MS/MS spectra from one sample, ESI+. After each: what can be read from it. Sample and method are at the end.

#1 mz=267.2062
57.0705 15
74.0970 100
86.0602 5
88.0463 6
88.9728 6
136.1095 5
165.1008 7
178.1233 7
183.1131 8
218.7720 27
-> Ion formula probably C15H27N2O2+. This ion alone may not settle the call. Estimated probability 0.61. Observed at 1.6 min.
Peak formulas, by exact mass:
- 57.0705: C4H9+
- 74.0970: C4H12N+
- 86.0602: C4H8NO+
- 178.1233: C11H16NO+
- 183.1131: C9H15N2O2+

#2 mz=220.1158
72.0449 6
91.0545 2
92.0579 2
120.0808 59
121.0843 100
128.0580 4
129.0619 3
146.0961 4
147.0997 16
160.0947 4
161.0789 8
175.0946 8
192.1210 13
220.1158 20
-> The ion is C12H15N2O2+. What was isolated is the M+1 isotope of that ion. Observed at 1.5 min.

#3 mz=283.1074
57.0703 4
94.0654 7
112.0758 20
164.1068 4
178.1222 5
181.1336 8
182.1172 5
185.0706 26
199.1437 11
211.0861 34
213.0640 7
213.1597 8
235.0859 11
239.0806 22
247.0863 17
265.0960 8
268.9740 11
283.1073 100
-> C16H15N2O3+; most likely C16H14N2O3 as [M+H]+. No structure assigned. Estimated probability 0.81. Observed at 1.9 min.
Peak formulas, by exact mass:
- 57.0703: C4H9+
- 94.0654: C6H8N+
- 112.0758: C6H10NO+
- 185.0706: C11H9N2O+
- 211.0861: C13H11N2O+
- 235.0859: C15H11N2O+
- 247.0863: C16H11N2O+
- 283.1073: C16H15N2O3+ precursor

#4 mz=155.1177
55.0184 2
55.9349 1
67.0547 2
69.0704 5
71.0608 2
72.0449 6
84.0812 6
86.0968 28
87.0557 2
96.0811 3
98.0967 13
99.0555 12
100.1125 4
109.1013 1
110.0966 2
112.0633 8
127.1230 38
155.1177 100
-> C8H15N2O+; most likely C8H14N2O as [M+H]+. No structure assigned. Estimated probability 0.74. Observed at 1.5 min.
Peak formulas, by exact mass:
- 55.0184: C3H3O+
- 67.0547: C5H7+
- 69.0704: C5H9+
- 71.0608: C3H7N2+
- 72.0449: C3H6NO+
- 84.0812: C5H10N+
- 86.0968: C5H12N+
- 87.0557: C3H7N2O+
- 96.0811: C6H10N+
- 98.0967: C6H12N+
- 99.0555: C4H7N2O+
- 100.1125: C6H14N+
- 110.0966: C7H12N+
- 127.1230: C7H15N2+
- 155.1177: C8H15N2O+ precursor

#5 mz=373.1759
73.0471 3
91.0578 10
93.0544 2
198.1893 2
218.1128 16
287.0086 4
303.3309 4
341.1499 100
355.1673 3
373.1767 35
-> Precursor loses CH4O to 341.1499. Tentative formulas, best first: C20H25N2O5+, score 0.55. If right, neutral C20H24N2O5, [M+H]+. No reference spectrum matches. Observed at 1.8 min.

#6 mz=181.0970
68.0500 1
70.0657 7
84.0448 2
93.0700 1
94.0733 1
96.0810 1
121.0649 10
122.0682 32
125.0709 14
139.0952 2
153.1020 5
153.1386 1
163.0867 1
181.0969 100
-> The ion is C9H13N2O2+. Estimated probability 0.99. Observed at 1.2 min.
Peak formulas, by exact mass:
- 70.0657: C4H8N+
- 84.0448: C4H6NO+
- 121.0649: C8H9O+
- 125.0709: C6H9N2O+
- 153.1020: C8H13N2O+
- 181.0969: C9H13N2O2+ precursor

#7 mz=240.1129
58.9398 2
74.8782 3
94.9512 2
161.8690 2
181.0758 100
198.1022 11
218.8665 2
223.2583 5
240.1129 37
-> C14H14N3O+; most likely C14H13N3O as [M+H]+. No structure assigned. Estimated probability 0.84. Observed at 1.1 min.
Peak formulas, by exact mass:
- 181.0758: C12H9N2+
- 198.1022: C12H12N3+
- 240.1129: C14H14N3O+ precursor

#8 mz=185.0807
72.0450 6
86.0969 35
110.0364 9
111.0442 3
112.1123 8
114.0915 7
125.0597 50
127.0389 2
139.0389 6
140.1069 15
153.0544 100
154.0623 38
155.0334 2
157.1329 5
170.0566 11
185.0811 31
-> Precursor loses CH4O to 153.0544, C2H4O2 to 125.0597. Low-mass fragments fit 170.0566 C6H8N3O3+, 153.0544 C8H9O3+, 139.0389 C7H7O3+, 125.0597 C7H9O2+. No confident formula. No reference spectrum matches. Observed at 1.9 min.

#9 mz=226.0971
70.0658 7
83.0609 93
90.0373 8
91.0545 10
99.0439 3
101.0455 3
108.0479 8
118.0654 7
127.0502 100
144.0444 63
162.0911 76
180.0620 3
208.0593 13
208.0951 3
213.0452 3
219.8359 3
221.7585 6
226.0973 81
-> C13H12N3O+; most likely C13H11N3O as [M+H]+. No structure assigned. Observed at 1.3 min.

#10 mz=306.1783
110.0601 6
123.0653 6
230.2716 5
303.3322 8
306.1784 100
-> The ion is C14H25N3NaO3+. This ion alone may not settle the call. Observed at 1.6 min.

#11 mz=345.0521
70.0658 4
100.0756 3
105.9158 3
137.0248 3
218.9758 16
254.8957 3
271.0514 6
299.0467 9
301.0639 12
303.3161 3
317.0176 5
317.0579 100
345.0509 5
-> Precursor loses CO to 317.0579, CO2 to 301.0639. No confident formula. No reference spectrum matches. Observed at 2.0 min.

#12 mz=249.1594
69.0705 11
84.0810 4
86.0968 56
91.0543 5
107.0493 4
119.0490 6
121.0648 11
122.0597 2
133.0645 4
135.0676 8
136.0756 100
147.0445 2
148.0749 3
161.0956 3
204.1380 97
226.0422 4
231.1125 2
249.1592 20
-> Ion formula probably C14H21N2O2+. Estimated probability 0.88. Observed at 1.9 min.
Peak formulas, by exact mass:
- 69.0705: C5H9+
- 84.0810: C5H10N+
- 86.0968: C5H12N+
- 91.0543: C7H7+
- 119.0490: C8H7O+
- 121.0648: C8H9O+
- 136.0756: C8H10NO+
- 204.1380: C13H18NO+
- 249.1592: C14H21N2O2+ precursor

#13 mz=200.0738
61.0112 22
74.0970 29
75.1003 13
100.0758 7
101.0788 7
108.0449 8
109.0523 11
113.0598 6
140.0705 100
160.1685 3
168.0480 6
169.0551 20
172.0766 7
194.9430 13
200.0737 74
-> Low-mass fragments fit 140.0705 C7H10NO2+, 113.0598 C6H9O2+, 108.0449 C6H6NO+, 100.0758 C5H10NO+. Tentative formulas, best first: C9H14NO2S+, score 0.24. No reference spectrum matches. Observed at 1.8 min.

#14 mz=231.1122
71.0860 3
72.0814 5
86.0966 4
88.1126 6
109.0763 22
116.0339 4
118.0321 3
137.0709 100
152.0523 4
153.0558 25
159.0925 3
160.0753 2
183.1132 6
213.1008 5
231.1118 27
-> C13H15N2O2+; most likely C13H14N2O2 as [M+H]+. No structure assigned. This scan alone may not settle the call. Estimated probability 0.72. Observed at 1.9 min.
Peak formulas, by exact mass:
- 72.0814: C4H10N+
- 109.0763: C6H9N2+
- 137.0709: C7H9N2O+
- 231.1118: C13H15N2O2+ precursor

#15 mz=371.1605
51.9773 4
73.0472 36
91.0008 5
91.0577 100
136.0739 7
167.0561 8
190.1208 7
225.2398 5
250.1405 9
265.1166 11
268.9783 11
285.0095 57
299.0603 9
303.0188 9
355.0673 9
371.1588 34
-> Likely siloxane background ion. Estimated probability 0.95. Observed at 2.0 min.

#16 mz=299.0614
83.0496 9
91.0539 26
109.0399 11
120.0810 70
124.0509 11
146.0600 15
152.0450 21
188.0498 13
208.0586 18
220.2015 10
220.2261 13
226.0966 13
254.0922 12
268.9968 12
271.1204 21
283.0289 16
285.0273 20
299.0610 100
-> Low-mass fragments fit 124.0509 C5H6N3O+, 109.0399 C5H5N2O+, 91.0539 C7H7+, 83.0496 C5H7O+. Commonly read as 91.0539 (benzyl or tropylium), though other structures fit. No confident formula. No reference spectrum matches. Observed at 1.8 min.

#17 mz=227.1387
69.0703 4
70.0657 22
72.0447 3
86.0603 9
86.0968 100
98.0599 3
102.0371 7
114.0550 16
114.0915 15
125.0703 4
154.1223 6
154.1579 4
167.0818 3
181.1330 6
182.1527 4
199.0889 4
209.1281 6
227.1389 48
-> C11H19N2O3+; most likely C11H18N2O3 as [M+H]+. No structure assigned. Class: Carboxylic acids and derivatives. Estimated probability 0.82. Observed at 1.5 min.
Possible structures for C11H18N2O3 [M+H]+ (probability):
- cyclo(L-Leu-L-4-Hyp), CC(C)CC1NC(=O)C2CC(O)CN2C1=O, p=0.15
- CC(C)CC1NC(=O)C2C(O)CCN2C1=O, p=0.11
- CCC(C)C1NC(=O)C2CC(O)CN2C1=O, p=0.06
- CCC(C)C1NC(=O)C2C(O)CCN2C1=O, p=0.04
- CC(C)CC1N=C(O)C2CCC(O)N2C1=O, p=0.03
- none of these, p=0.61
Peak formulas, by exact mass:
- 69.0703: C5H9+
- 70.0657: C4H8N+
- 86.0603: C4H8NO+
- 86.0968: C5H12N+
- 114.0550: C5H8NO2+
- 114.0915: C6H12NO+
- 154.1223: C9H16NO+
- 181.1330: C10H17N2O+
- 209.1281: C11H17N2O2+
- 227.1389: C11H19N2O3+ precursor

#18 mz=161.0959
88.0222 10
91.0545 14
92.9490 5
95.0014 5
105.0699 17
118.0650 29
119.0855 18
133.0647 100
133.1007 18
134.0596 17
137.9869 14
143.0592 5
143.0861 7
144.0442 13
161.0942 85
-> Precursor loses CO to 133.1007, C2H4 to 133.0647, C2H2O to 119.0855. Tentative formulas, best first: C11H13O+, score 0.91. If C11H13O+: fragments: 143.0861 C11H11+, 133.1007 C10H13+, 133.0647 C9H9O+, 119.0855 C9H11+, 105.0699 C8H9+, 91.0545 C7H7+. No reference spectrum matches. Observed at 1.6 min.

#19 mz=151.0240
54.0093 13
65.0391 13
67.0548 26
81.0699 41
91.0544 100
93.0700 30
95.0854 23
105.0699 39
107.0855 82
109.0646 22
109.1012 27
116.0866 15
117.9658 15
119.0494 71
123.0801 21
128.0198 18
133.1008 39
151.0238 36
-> No confident formula. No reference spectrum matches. Observed at 1.9 min.

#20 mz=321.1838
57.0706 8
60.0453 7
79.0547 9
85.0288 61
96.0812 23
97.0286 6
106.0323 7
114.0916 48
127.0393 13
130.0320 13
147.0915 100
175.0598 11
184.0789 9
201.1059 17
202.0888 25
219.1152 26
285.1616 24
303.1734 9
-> Tentative formulas, best first: C14H29N2O4S+, score 0.85. If right, neutral C14H28N2O4S, [M+H]+. If C14H29N2O4S+: main product ions: 303.1734 C14H27N2O3S+, 202.0888 C9H16NO2S+, 201.1059 C9H17N2OS+, 147.0915 C9H11N2+, 130.0320 C5H8NOS+, 127.0393 C6H7O3+, 114.0916 C6H12NO+, 106.0323 C3H8NOS+, 97.0286 C5H5O2+, 96.0812 C6H10N+, 85.0288 C4H5O2+, 79.0547 C6H7+, 60.0453 C2H6NO+, 57.0706 C4H9+. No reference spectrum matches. Observed at 1.5 min.

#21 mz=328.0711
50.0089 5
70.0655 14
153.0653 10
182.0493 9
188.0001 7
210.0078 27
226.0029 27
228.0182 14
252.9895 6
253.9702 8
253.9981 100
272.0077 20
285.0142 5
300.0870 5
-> Low-mass fragments fit 70.0655 C4H8N+. No confident formula. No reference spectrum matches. Observed at 1.6 min.

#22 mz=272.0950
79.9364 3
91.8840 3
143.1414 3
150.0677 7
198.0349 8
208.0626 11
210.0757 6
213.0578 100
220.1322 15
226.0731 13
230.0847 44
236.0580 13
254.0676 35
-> C12H18NO4S+; most likely C12H17NO4S as [M+H]+. No structure assigned. This scan alone may not settle the call. Estimated probability 0.90. Observed at 1.2 min.
Peak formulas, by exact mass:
- 210.0757: C10H12NO4+
- 213.0578: C10H13O3S+
- 230.0847: C10H16NO3S+

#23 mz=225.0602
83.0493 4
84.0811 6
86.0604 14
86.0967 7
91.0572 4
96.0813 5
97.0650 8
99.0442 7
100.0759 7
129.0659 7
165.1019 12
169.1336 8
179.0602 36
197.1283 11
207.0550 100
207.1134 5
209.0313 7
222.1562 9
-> Low-mass fragments fit 129.0659 C5H9N2O2+, 99.0442 C5H7O2+, 97.0650 C6H9O+. No confident formula. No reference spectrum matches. Observed at 1.1 min.

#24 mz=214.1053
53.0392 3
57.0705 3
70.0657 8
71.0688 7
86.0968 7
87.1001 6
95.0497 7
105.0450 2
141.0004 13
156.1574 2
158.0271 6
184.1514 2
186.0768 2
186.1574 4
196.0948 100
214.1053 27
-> Precursor loses H2O to 196.0948. Low-mass fragments fit 86.0968 C5H12N+. No confident formula. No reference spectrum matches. Observed at 1.5 min.

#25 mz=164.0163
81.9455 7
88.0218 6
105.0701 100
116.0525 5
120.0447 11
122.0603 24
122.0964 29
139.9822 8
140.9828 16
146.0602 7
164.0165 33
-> No confident formula. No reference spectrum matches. Observed at 1.9 min.

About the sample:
Organism: Streptomyces sp.
Acquired on: Q Exactive HF
Data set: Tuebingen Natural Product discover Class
Keywords: Natural compounds, Streptomyces
